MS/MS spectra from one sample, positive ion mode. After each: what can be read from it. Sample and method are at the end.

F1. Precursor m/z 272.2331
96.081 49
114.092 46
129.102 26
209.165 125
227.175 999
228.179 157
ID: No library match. Candidate ion formulas, none certain: C14H30N3O2+, score 0.68. If right, neutral C14H29N3O2, [M+H]+. Assuming C14H30N3O2+: main product ions: 227.175 C12H23N2O2+, 209.165 C12H21N2O+, 114.092 C6H12NO+, 96.081 C6H10N+. Neutral losses: C2H7N to 227.175. Retention 0.9 min.

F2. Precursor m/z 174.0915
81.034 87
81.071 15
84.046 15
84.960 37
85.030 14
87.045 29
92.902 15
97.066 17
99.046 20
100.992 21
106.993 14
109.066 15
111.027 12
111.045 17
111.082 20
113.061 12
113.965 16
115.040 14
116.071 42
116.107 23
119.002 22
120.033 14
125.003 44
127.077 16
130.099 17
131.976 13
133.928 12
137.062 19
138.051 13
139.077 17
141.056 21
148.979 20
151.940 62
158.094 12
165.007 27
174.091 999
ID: Tentative composition C11H12NO+. Retention 0.8 min.

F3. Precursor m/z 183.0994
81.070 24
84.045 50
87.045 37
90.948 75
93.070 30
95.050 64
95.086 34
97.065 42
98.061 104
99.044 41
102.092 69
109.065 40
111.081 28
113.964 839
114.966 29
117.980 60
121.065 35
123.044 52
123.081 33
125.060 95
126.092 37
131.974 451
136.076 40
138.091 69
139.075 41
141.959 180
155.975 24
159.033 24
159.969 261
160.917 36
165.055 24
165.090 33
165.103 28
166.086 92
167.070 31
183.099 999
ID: Tentative composition C6H11N6O+. This scan alone may not settle the call. Some main peaks are unassigned, so the spectrum may be mixed. Retention 0.8 min.

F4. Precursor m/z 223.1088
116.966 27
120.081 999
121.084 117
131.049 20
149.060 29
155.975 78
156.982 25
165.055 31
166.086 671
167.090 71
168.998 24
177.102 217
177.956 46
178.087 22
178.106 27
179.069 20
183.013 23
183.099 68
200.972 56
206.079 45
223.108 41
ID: [M+H]+ of C11H14N2O3; a weak lead is Glycyl-phenylalanine, NCC(=O)NC(Cc1ccccc1)C(=O)O or something close to it. Confidence 0.52. Retention 0.9 min.
Possible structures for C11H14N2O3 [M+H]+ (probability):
Glycyl-phenylalanine, NCC(=O)NC(Cc1ccccc1)C(=O)O, p=11%
other, p=89%
Assigned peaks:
223.108 = C11H15N2O3+ precursor
177.102 = C10H13N2O+ (CH2O2 lost)
166.086 = C9H12NO2+ (C2H3NO lost)
120.081 = C8H10N+

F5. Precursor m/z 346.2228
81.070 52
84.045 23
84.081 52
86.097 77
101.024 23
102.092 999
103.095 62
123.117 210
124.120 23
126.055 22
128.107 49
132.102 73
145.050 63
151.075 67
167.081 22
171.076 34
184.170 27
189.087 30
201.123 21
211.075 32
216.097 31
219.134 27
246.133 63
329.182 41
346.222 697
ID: C17H32NO6+; most likely C17H31NO6 as [M+H]+. No structure assigned. This scan alone may not settle the call. Confidence 0.88. Retention 0.8 min.
Possible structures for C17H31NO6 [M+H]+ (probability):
CC1(C)CC(OC(=O)CCC(=O)OCCO)CC(C)(C)N1CCO (in silico), p=13%
CC1(C)CC(OCCOC(=O)CCC(=O)O)CC(C)(C)N1CCO (in silico), p=4%
other, p=83%
Assigned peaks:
346.222 = C17H32NO6+ precursor
246.133 = C11H20NO5+
151.075 = C9H11O2+
145.050 = C6H9O4+
132.102 = C6H14NO2+
128.107 = C7H14NO+
123.117 = C9H15+
102.092 = C5H12NO+
86.097 = C5H12N+
84.081 = C5H10N+
81.070 = C6H9+

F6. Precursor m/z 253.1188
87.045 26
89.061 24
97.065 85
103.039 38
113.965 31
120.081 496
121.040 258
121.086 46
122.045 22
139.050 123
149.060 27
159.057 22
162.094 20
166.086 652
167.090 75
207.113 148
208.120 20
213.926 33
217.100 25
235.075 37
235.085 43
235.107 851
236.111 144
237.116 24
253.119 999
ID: C12H17N2O4+; most likely C12H16N2O4 as [M+H]+. No structure assigned. Confidence 0.77. Retention 0.8 min.
Assigned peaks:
253.119 = C12H17N2O4+ precursor
235.107 = C12H15N2O3+ (H2O lost)
207.113 = C11H15N2O2+ (CH2O2 lost)
166.086 = C9H12NO2+ (C3H5NO2 lost)
139.050 = C6H7N2O2+
121.040 = C6H5N2O+
120.081 = C8H10N+
103.039 = C4H7O3+
97.065 = C6H9O+

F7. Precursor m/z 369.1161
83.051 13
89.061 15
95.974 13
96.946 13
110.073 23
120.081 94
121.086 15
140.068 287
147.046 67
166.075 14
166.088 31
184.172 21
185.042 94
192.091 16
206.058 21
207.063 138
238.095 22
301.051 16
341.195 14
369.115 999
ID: Probably not a sample metabolite as such: magnesium adduct ion, MgC14H22N4O4Cl+. Confidence 0.53. Retention 0.8 min.

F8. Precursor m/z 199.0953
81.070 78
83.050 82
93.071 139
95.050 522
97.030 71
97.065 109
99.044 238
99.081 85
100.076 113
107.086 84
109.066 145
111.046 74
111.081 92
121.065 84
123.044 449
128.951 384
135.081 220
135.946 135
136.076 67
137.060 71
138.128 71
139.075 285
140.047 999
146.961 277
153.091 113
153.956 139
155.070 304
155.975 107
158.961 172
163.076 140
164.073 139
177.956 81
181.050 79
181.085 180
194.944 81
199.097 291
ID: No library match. No confident formula. Neutral losses: H2O to 181.085, 2 H2O to 163.076, C2H4O2 to 139.075, CH2O2 + H2O to 135.081. Low-mass fragments fit 155.070 C8H11O3+, 136.076 C8H10NO+, 135.081 C9H11O+, 123.044 C7H7O2+, 121.065 C8H9O+, 111.081 C7H11O+, 107.086 C8H11+, 99.081 C6H11O+, 99.044 C5H7O2+, 97.065 C6H9O+, 95.050 C6H7O+, 83.050 C5H7O+, 81.070 C6H9+. Retention 0.9 min.

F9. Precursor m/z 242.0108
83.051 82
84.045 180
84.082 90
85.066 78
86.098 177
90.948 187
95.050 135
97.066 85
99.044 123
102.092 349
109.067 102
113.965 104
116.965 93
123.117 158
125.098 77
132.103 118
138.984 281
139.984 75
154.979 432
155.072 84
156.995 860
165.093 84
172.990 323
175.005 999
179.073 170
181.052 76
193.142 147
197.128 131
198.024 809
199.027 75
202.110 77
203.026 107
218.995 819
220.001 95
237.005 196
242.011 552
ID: Probably not a sample metabolite as such: iron adduct ion, FeC8H12NO4+. Confidence 0.91. Retention 0.8 min.

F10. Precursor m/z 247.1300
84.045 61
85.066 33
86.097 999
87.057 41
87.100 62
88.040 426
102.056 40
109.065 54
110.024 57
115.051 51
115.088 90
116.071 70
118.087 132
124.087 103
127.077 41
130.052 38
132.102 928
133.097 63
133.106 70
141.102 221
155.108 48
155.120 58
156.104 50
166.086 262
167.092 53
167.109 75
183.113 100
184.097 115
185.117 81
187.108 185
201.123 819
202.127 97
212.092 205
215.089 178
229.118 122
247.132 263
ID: C10H19N2O5+; most likely C10H18N2O5 as [M+H]+. No structure assigned. Class: Carboxylic acids and derivatives. Confidence 1.00. Retention 0.8 min.
Possible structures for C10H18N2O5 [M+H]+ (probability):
aspartylleucine, CC(C)CC(NC(=O)C(N)CC(=O)O)C(=O)O, p=30%
Asp-Ile, CCC(C)C(NC(=O)C(N)CC(=O)O)C(=O)O, p=23%
other, p=47%
Assigned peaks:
229.118 = C10H17N2O4+ (H2O lost)
212.092 = C10H14NO4+ (H2O + NH3 lost)
201.123 = C9H17N2O3+ (CH2O2 lost)
187.108 = C8H15N2O3+ (C2H4O2 lost)
184.097 = C9H14NO3+ (CH5NO2 lost)
183.113 = C9H15N2O2+ (CH2O2 + H2O lost)
166.086 = C9H12NO2+ (CH7NO3 lost)
141.102 = C7H13N2O+
133.097 = C5H13N2O2+
132.102 = C6H14NO2+
118.087 = C5H12NO2+
116.071 = C5H10NO2+
115.051 = C4H7N2O2+
110.024 = C5H4NO2+
109.065 = C7H9O+
88.040 = C3H6NO2+
86.097 = C5H12N+
84.045 = C4H6NO+

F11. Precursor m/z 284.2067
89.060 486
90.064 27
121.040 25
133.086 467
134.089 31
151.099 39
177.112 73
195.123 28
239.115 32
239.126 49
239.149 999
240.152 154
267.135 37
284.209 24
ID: Tentatively 3,6,9,12,15-Pentaoxaheptadecan-1-ol, CCOCCOCCOCCOCCOCCO (C12H26O6, [M+NH4]+). Class: Organooxygen compounds. Confidence 0.54. Retention 0.8 min.
Possible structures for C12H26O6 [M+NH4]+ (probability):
3,6,9,12,15-Pentaoxaheptadecan-1-ol, CCOCCOCCOCCOCCOCCO, p=54%
other, p=46%
Assigned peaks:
284.209 = C12H30NO6+ precursor
239.149 = C10H23O6+ (C2H7N lost)
133.086 = C6H13O3+
89.060 = C4H9O2+

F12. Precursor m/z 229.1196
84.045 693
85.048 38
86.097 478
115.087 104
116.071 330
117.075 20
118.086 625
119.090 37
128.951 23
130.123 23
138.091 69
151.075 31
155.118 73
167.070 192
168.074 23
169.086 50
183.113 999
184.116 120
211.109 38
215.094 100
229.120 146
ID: [M+H]+ of C10H16N2O4; a weak lead is Pyroglutamylvaline, CC(C)C(NC(=O)C1CCC(=O)N1)C(=O)O or something close to it. Class: Carboxylic acids and derivatives. Confidence 0.60. Retention 0.8 min.
Possible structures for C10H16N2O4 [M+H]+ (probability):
Pyroglutamylvaline, CC(C)C(NC(=O)C1CCC(=O)N1)C(=O)O, p=60%
3-(3,6-dioxo-5-propan-2-ylpiperazin-2-yl)propanoic acid, CC(C)C1NC(=O)C(CCC(=O)O)NC1=O, p=4%
other, p=36%
Assigned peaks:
229.120 = C10H17N2O4+ precursor
183.113 = C9H15N2O2+ (CH2O2 lost)
169.086 = C9H13O3+ (CH4N2O lost)
167.070 = C9H11O3+ (CH6N2O lost)
155.118 = C8H15N2O+ (C2H2O3 lost)
138.091 = C8H12NO+ (C2H5NO3 lost)
118.086 = C5H12NO2+
116.071 = C5H10NO2+
115.087 = C5H11N2O+
86.097 = C5H12N+
84.045 = C4H6NO+

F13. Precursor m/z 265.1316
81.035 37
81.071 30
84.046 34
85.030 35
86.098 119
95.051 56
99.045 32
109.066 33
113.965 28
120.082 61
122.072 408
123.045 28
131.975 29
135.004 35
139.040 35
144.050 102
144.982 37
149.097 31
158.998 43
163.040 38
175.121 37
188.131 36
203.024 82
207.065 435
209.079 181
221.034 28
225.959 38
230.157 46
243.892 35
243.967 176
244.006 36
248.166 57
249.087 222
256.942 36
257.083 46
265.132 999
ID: Tentative composition C12H22KN2O2+. This ion alone may not settle the call. Retention 0.9 min.

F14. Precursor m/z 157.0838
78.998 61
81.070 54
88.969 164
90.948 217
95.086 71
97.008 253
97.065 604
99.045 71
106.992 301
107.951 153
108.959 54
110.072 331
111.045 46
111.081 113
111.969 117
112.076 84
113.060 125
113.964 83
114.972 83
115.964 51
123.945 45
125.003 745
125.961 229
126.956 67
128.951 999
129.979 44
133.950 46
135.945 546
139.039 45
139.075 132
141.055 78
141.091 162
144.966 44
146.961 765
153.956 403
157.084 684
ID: Tentative composition C6H14NaO3+. This spectrum alone may not be enough to confirm it. Some main peaks are unassigned, so the spectrum may be mixed. Retention 0.8 min.

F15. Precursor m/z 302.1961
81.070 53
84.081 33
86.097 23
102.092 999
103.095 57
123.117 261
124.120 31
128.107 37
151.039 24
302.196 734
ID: Tentatively CC1(C)CC(OC(=O)CCC(=O)O)CC(C)(C)N1CCO (C15H27NO5, [M+H]+). Confidence 0.66. Retention 0.9 min.
Possible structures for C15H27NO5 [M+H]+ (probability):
CC1(C)CC(OC(=O)CCC(=O)O)CC(C)(C)N1CCO, p=66%
CC1(C)CC(O)CC(C)(C)N1CCOC(=O)CCC(=O)O, p=5%
CCON1C(C)(C)CC(OC(=O)CCC(=O)O)CC1(C)C, p=4%
CC(O)N1C(C)(C)CC(OC(=O)CCC(=O)O)CC1(C)C, p=3%
other, p=22%
Assigned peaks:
302.196 = C15H28NO5+ precursor
123.117 = C9H15+
102.092 = C5H12NO+
81.070 = C6H9+

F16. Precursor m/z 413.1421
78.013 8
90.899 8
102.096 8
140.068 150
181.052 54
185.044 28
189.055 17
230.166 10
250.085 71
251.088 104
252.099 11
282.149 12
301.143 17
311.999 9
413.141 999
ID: Composition C17H26NaO10+; not identified further. This scan alone may not settle the call. Retention 0.9 min.

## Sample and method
Organism or sample type: Homo sapiens
Mass spectrometer: Q Exactive
Preparation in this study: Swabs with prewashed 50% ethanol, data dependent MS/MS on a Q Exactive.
Extract: 50% ethanol swab
Material: skin or object surface swab
Project: MS Group 4 Person 4.1 through 4.4
